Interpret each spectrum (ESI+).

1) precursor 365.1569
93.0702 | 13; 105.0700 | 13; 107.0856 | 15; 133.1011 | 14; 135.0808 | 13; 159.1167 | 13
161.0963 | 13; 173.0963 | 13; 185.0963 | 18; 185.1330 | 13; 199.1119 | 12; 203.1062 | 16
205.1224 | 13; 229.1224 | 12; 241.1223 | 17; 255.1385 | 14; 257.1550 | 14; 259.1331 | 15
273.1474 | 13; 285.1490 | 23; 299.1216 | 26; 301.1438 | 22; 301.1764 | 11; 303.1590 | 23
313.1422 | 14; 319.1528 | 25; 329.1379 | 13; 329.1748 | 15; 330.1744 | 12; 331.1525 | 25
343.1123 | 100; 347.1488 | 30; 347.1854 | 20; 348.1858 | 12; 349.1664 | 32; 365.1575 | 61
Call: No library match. No formula scored well. Losses from the precursor: 2 H2O to 329.1379, CH2O2 to 319.1528, C6H10O5 to 203.1062. By mass alone: 159.1167 C12H15+, 133.1011 C10H13+, 107.0856 C8H11+, 105.0700 C8H9+, 93.0702 C7H9+. Observed at 6.1 min.

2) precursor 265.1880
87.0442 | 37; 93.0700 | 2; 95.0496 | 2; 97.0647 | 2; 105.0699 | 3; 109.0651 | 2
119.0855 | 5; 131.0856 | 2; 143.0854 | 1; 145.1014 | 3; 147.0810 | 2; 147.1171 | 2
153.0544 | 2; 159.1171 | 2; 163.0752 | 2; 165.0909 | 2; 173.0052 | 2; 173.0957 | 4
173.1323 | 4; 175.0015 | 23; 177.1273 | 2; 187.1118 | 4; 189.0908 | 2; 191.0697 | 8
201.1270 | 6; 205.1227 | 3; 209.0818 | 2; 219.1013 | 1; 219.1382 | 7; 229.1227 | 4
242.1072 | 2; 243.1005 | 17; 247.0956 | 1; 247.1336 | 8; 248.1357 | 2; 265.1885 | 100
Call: Ion formula C13H26N2NaO2+; adduct and structure open. This ion alone may not settle the call. Observed at 6.3 min.

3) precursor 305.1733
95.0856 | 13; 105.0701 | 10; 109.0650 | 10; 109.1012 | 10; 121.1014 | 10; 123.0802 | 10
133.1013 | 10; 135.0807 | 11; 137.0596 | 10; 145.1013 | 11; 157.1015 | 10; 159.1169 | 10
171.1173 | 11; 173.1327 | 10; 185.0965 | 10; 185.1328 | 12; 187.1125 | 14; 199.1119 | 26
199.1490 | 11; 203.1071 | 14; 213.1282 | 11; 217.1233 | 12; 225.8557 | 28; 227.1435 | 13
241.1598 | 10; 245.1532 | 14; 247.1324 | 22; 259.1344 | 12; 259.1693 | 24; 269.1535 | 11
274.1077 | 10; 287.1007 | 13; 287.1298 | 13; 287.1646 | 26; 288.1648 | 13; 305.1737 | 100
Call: Ion formula probably C18H25O4+. (p = 0.60). Observed at 6.2 min.
Fragment ions: 95.0856 = C7H11+; 105.0701 = C8H9+; 109.0650 = C7H9O+; 109.1012 = C8H13+; 121.1014 = C9H13+; 123.0802 = C8H11O+; 133.1013 = C10H13+; 135.0807 = C9H11O+; 137.0596 = C8H9O2+; 145.1013 = C11H13+; 157.1015 = C12H13+; 159.1169 = C12H15+; 171.1173 = C13H15+; 173.1327 = C13H17+; 185.0965 = C13H13O+; 185.1328 = C14H17+; 187.1125 = C13H15O+; 199.1119 = C14H15O+; 199.1490 = C15H19+; 203.1071 = C13H15O2+; 213.1282 = C15H17O+ (loss of C3H8O3); 217.1233 = C14H17O2+ (loss of C4H8O2); 227.1435 = C16H19O+ (loss of C2H6O3); 241.1598 = C17H21O+ (loss of CH2O2 + H2O); 245.1532 = C16H21O2+ (loss of C2H4O2); 247.1324 = C15H19O3+ (loss of C3H6O); 259.1344 = C16H19O3+ (loss of C2H6O); 259.1693 = C17H23O2+ (loss of CH2O2); 269.1535 = C18H21O2+ (loss of 2 H2O); 287.1646 = C18H23O3+ (loss of H2O); 305.1737 = precursor

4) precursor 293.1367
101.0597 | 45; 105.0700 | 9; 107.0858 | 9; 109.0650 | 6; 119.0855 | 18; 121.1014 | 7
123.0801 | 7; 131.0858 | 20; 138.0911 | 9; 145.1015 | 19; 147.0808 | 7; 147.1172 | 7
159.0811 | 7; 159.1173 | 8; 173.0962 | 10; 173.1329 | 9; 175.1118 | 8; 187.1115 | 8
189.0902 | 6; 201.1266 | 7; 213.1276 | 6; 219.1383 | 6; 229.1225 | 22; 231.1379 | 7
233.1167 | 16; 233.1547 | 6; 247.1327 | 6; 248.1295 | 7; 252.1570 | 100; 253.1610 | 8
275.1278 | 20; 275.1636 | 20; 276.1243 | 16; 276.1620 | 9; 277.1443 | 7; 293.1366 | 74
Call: Ion formula C16H21O5+; adduct and structure open. A better scan would help confirm this. (p = 0.94). Observed at 6.2 min.
Chance of each structure for C16H20O5 [M+H]+: CC1C2(C)C(=O)OCC2(C)C23CC4OC4(C)C12CC(=O)O3, p=16%; CC(O)=C1C(=O)OCC1(C1CC1)C1(C)OC(=O)C(C)=C1C, p=3%; something else, p=81%
Fragment ions: 101.0597 = C5H9O2+; 105.0700 = C8H9+; 107.0858 = C8H11+; 109.0650 = C7H9O+; 119.0855 = C9H11+; 121.1014 = C9H13+; 123.0801 = C8H11O+; 131.0858 = C10H11+; 145.1015 = C11H13+; 147.0808 = C10H11O+; 147.1172 = C11H15+; 159.0811 = C11H11O+; 159.1173 = C12H15+; 173.0962 = C12H13O+; 173.1329 = C13H17+; 175.1118 = C12H15O+; 187.1115 = C13H15O+; 189.0902 = C12H13O2+; 201.1266 = C14H17O+ (loss of C2H4O4); 213.1276 = C15H17O+ (loss of CH4O4); 219.1383 = C14H19O2+ (loss of C2H2O3); 229.1225 = C15H17O2+ (loss of CH2O2 + H2O); 231.1379 = C15H19O2+ (loss of CH2O3); 233.1167 = C14H17O3+ (loss of C2H4O2); 247.1327 = C15H19O3+ (loss of CH2O2); 275.1278 = C16H19O4+ (loss of H2O); 293.1366 = precursor

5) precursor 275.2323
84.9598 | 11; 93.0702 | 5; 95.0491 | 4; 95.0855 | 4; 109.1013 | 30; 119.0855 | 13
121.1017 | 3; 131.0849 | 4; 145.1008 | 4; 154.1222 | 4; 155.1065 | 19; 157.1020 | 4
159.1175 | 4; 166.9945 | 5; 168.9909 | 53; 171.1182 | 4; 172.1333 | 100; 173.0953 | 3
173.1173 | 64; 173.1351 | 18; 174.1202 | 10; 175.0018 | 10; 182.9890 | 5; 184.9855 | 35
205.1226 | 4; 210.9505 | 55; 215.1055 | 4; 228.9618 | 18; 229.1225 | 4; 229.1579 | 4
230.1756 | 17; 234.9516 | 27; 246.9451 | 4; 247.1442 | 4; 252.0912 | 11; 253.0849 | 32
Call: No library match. No formula scored well. Losses from the precursor: C2H7N to 230.1756. Observed at 6.3 min.

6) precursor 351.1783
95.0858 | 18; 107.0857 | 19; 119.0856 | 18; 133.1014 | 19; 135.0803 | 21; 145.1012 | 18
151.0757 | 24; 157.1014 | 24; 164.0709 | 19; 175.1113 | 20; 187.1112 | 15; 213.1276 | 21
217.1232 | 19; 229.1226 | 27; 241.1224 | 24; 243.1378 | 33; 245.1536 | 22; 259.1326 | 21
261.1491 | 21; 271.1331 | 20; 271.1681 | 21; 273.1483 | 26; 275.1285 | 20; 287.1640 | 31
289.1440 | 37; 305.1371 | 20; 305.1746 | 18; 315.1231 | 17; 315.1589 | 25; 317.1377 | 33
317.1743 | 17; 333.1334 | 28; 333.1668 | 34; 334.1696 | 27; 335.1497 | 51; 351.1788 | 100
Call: Likely formula C19H26O6 ([M+H]+, ion C19H27O6+). (p = 0.78). Observed at 6.1 min.
Fragment ions: 95.0858 = C7H11+; 107.0857 = C8H11+; 119.0856 = C9H11+; 133.1014 = C10H13+; 135.0803 = C9H11O+; 145.1012 = C11H13+; 151.0757 = C9H11O2+; 157.1014 = C12H13+; 175.1113 = C12H15O+; 187.1112 = C13H15O+; 213.1276 = C15H17O+; 217.1232 = C14H17O2+; 229.1226 = C15H17O2+; 241.1224 = C16H17O2+; 243.1378 = C16H19O2+; 245.1536 = C16H21O2+; 259.1326 = C16H19O3+ (loss of C3H8O3); 261.1491 = C16H21O3+ (loss of C3H6O3); 271.1331 = C17H19O3+ (loss of C2H8O3); 271.1681 = C18H23O2+ (loss of CH4O4); 273.1483 = C17H21O3+ (loss of C2H6O3); 275.1285 = C16H19O4+ (loss of C3H8O2); 287.1640 = C18H23O3+ (loss of CH2O2 + H2O); 289.1440 = C17H21O4+ (loss of C2H6O2); 305.1371 = C17H21O5+ (loss of C2H6O); 305.1746 = C18H25O4+ (loss of CH2O2); 315.1589 = C19H23O4+ (loss of 2 H2O); 317.1377 = C18H21O5+ (loss of CH6O); 335.1497 = C18H23O6+ (loss of CH4); 351.1788 = precursor

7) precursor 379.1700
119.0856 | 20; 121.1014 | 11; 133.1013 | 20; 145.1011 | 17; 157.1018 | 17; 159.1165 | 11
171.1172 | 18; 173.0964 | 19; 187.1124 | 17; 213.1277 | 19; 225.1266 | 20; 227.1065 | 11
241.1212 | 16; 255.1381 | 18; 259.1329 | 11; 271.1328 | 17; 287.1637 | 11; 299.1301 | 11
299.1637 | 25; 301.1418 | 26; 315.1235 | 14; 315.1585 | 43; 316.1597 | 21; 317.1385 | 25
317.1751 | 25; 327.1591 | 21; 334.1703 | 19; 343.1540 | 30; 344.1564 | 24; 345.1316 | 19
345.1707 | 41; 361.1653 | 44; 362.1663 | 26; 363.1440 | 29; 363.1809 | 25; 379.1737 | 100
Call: Probably not a sample metabolite as such: calcium adduct ion, CaC15H33NO5S+. (p = 0.52). Observed at 6.1 min.

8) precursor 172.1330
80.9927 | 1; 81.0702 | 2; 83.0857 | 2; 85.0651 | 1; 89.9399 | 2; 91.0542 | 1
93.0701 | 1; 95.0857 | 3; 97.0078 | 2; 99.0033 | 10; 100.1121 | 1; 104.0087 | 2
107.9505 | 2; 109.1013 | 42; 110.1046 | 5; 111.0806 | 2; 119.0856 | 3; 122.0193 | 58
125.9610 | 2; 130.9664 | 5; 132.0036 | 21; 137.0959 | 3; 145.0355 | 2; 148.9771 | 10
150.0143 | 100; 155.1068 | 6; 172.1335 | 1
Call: Ion formula C9H18NO2+; adduct and structure open. A better scan would help confirm this. Some main peaks are unassigned, so the spectrum may be mixed. Observed at 6.2 min.

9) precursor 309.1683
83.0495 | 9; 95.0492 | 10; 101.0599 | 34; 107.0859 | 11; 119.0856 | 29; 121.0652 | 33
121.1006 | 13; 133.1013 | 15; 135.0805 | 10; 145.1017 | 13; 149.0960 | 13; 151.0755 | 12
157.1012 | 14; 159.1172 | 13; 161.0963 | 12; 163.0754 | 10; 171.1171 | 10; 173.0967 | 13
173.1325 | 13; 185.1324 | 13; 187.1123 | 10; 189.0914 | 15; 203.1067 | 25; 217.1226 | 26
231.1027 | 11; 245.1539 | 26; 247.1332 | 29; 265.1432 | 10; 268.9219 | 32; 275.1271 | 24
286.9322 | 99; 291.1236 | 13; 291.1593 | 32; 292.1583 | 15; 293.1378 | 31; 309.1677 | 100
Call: Ion formula probably C17H25O5+. (p = 0.61). Observed at 6.2 min.
Fragment ions: 83.0495 = C5H7O+; 95.0492 = C6H7O+; 101.0599 = C5H9O2+; 107.0859 = C8H11+; 119.0856 = C9H11+; 121.0652 = C8H9O+; 121.1006 = C9H13+; 133.1013 = C10H13+; 135.0805 = C9H11O+; 145.1017 = C11H13+; 149.0960 = C10H13O+; 151.0755 = C9H11O2+; 157.1012 = C12H13+; 159.1172 = C12H15+; 161.0963 = C11H13O+; 163.0754 = C10H11O2+; 171.1171 = C13H15+; 173.0967 = C12H13O+; 173.1325 = C13H17+; 185.1324 = C14H17+; 187.1123 = C13H15O+; 189.0914 = C12H13O2+; 203.1067 = C13H15O2+; 217.1226 = C14H17O2+ (loss of C3H8O3); 231.1027 = C14H15O3+ (loss of C3H10O2); 245.1539 = C16H21O2+ (loss of CH2O2 + H2O); 247.1332 = C15H19O3+ (loss of C2H6O2); 265.1432 = C15H21O4+ (loss of C2H4O); 275.1271 = C16H19O4+ (loss of CH6O); 291.1593 = C17H23O4+ (loss of H2O); 293.1378 = C16H21O5+ (loss of CH4); 309.1677 = precursor

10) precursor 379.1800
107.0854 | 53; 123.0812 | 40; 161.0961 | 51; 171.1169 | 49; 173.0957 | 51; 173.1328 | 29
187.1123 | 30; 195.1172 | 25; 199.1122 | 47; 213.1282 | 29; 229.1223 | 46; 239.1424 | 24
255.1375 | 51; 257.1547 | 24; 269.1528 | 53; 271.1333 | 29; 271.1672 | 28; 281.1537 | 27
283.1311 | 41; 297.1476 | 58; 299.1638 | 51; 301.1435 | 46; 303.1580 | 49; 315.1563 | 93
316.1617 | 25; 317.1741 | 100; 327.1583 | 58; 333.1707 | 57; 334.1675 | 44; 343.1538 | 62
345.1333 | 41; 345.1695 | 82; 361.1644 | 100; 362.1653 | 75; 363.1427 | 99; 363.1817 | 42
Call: Probably not a sample metabolite as such: calcium adduct ion, CaC16H34NO4Cl+. (p = 0.66). Observed at 6.2 min.

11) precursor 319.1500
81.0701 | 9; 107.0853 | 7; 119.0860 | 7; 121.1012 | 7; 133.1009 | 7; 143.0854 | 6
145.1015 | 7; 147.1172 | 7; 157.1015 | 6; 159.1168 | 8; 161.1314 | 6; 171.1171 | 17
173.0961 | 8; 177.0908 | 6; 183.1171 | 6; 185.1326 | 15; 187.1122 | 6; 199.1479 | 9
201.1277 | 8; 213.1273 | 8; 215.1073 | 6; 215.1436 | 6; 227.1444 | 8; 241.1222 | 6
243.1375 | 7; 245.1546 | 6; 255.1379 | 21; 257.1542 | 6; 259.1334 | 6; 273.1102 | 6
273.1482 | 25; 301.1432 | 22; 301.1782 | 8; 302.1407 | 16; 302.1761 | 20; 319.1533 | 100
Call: Ion formula probably C16H24NaO5+. (p = 0.58). Observed at 6.2 min.
Fragment ions: 81.0701 = C6H9+; 107.0853 = C8H11+; 119.0860 = C9H11+; 121.1012 = C9H13+; 133.1009 = C10H13+; 143.0854 = C11H11+; 145.1015 = C11H13+; 147.1172 = C11H15+; 157.1015 = C12H13+; 159.1168 = C12H15+; 171.1171 = C13H15+; 173.0961 = C12H13O+; 177.0908 = C11H13O2+; 183.1171 = C14H15+; 185.1326 = C14H17+; 187.1122 = C13H15O+; 199.1479 = C15H19+; 201.1277 = C14H17O+; 213.1273 = C15H17O+; 215.1073 = C14H15O2+; 215.1436 = C15H19O+; 227.1444 = C16H19O+ (loss of H5NaO4); 241.1222 = C16H17O2+ (loss of H7NaO3); 243.1375 = C16H19O2+ (loss of H5NaO3); 245.1546 = C16H21O2+ (loss of H3NaO3); 259.1334 = C16H19O3+ (loss of H5NaO2); 273.1102 = C14H18NaO4+ (loss of C2H6O); 301.1432 = C16H22NaO4+ (loss of H2O); 319.1533 = precursor

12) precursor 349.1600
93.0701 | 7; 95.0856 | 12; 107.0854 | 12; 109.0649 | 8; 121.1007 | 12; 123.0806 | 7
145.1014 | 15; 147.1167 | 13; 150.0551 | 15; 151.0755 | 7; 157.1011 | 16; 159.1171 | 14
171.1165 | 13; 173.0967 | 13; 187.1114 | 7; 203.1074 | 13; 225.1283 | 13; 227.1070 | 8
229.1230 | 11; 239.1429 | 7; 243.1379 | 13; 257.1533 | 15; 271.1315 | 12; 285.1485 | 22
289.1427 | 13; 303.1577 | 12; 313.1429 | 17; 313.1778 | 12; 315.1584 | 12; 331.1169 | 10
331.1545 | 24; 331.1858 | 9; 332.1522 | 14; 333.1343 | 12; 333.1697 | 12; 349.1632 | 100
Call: Probably not a sample metabolite as such: calcium adduct ion, CaC14H31NO4S+. (p = 0.56). Observed at 6.2 min.

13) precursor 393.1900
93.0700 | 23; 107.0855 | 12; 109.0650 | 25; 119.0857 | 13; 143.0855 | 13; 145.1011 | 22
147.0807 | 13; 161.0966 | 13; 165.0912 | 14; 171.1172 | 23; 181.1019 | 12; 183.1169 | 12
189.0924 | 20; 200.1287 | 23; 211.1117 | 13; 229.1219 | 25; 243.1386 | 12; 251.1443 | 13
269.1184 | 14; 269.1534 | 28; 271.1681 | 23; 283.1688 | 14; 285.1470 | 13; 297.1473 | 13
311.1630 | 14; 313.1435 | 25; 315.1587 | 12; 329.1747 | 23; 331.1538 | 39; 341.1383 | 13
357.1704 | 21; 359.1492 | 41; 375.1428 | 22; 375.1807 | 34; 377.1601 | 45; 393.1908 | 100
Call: Ion formula probably C21H29O7+. (p = 0.88). Observed at 6.2 min.
Chance of each structure for C21H28O7 [M+H]+: Nothospondin, COC1=C(C)C2CC(=O)OC3CC4C(C)C(O)C(O)C(=O)C4(C)C(C1=O)C32C, p=19%; something else, p=81%
Fragment ions: 93.0700 = C7H9+; 107.0855 = C8H11+; 109.0650 = C7H9O+; 119.0857 = C9H11+; 143.0855 = C11H11+; 145.1011 = C11H13+; 147.0807 = C10H11O+; 161.0966 = C11H13O+; 165.0912 = C10H13O2+; 171.1172 = C13H15+; 181.1019 = C14H13+; 183.1169 = C14H15+; 211.1117 = C15H15O+; 229.1219 = C15H17O2+; 243.1386 = C16H19O2+; 251.1443 = C18H19O+; 269.1534 = C18H21O2+; 271.1681 = C18H23O2+; 283.1688 = C19H23O2+; 285.1470 = C18H21O3+; 297.1473 = C19H21O3+ (loss of C2H8O4); 311.1630 = C20H23O3+ (loss of CH6O4); 313.1435 = C19H21O4+ (loss of C2H8O3); 315.1587 = C19H23O4+ (loss of C2H6O3); 329.1747 = C20H25O4+ (loss of CH2O2 + H2O); 331.1538 = C19H23O5+ (loss of C2H6O2); 341.1383 = C20H21O5+ (loss of CH8O2); 357.1704 = C21H25O5+ (loss of 2 H2O); 359.1492 = C20H23O6+ (loss of CH6O); 375.1807 = C21H27O6+ (loss of H2O); 377.1601 = C20H25O7+ (loss of CH4); 393.1908 = precursor

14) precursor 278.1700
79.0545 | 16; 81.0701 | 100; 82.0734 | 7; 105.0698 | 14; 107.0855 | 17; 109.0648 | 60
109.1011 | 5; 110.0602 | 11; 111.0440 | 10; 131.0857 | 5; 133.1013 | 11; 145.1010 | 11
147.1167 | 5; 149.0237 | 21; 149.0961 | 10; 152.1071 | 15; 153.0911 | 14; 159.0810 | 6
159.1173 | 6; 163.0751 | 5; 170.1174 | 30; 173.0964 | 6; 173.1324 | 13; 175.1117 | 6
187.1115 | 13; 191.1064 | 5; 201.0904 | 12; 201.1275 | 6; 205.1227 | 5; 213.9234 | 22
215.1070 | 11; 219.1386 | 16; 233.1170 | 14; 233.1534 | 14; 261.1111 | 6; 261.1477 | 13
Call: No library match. Formula candidates: C11H24N3O5+, score 0.08. By mass alone: 173.1324 C13H17+, 159.1173 C12H15+, 147.1167 C11H15+, 145.1010 C11H13+, 133.1013 C10H13+, 131.0857 C10H11+, 107.0855 C8H11+, 105.0698 C8H9+, 81.0701 C6H9+, 79.0545 C6H7+. Observed at 6.0 min.

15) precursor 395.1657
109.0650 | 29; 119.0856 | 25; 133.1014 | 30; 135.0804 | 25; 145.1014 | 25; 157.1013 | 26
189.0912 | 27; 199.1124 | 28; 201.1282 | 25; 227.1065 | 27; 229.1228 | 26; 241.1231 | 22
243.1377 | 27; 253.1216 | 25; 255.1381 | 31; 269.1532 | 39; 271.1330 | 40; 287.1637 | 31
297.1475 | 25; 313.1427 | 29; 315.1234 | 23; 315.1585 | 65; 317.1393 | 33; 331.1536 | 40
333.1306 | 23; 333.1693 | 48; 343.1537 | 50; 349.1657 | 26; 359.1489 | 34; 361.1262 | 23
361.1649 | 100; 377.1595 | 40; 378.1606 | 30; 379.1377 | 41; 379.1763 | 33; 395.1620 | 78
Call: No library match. No formula scored well. By mass alone: 157.1013 C12H13+, 145.1014 C11H13+, 133.1014 C10H13+, 119.0856 C9H11+. Observed at 6.0 min.

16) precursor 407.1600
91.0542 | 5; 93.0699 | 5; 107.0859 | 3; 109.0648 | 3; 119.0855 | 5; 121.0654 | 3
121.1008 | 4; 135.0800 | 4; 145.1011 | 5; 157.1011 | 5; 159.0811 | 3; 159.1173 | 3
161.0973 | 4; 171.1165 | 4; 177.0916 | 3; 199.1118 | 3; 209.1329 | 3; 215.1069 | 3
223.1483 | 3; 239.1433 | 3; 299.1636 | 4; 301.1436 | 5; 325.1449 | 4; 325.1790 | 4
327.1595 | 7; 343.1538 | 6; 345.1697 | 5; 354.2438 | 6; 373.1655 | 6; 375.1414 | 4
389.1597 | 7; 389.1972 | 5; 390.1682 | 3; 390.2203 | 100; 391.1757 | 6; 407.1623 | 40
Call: Ion formula probably C22H28ClO5+. A better scan would help confirm this. Some main peaks are unassigned, so the spectrum may be mixed. Observed at 6.1 min.

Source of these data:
Source given for the study: environmental samples
MS platform: Q Exactive
Preparation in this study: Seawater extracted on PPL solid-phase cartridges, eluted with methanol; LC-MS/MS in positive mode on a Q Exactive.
Extract: PPL solid-phase extraction
Method: positive mode
Material: seawater dissolved organic matter
Project: Marine DOM Hawaii K-Bay Survey
